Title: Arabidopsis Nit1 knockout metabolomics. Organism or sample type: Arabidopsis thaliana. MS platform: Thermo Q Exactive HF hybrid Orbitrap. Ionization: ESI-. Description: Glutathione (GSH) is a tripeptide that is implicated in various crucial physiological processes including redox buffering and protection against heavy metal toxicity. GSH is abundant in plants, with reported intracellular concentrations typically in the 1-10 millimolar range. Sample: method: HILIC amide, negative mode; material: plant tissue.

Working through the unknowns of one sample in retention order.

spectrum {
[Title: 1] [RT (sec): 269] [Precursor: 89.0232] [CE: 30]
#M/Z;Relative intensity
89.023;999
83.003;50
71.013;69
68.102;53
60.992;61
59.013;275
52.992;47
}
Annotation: Ion C3H5O3-, likely [M-H]- of C3H6O3; structure open.
Structure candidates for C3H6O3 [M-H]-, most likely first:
- oxetane-2,2-diol, OC1(O)CCO1 0.09
- cyclopropane-1,1,2-triol, OC1CC1(O)O 0.09
- 3-(hydroxymethyl)oxiran-2-ol, OCC1OC1O 0.05
- none of these 0.77
Peak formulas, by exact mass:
- 89.023 C3H5O3- precursor
- 71.013 C3H3O2- loss of H2O
- 60.992 CHO3- loss of C2H4
- 59.013 C2H3O2- loss of CH2O

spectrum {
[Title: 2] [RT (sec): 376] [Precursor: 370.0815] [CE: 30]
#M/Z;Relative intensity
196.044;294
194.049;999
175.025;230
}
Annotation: Candidate ion formulas, none certain: C12H20NO10S- 0.17; C16H20NO5S2- 0.12. Losses from the precursor: C6H8O6 to 194.049.

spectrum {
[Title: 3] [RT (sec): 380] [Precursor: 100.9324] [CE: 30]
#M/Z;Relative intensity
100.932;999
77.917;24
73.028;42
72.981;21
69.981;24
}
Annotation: Reads as inorganic or metal-containing ion.

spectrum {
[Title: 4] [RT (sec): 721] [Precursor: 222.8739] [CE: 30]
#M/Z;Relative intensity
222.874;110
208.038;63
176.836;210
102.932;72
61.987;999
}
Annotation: Reads as inorganic or metal-containing ion.
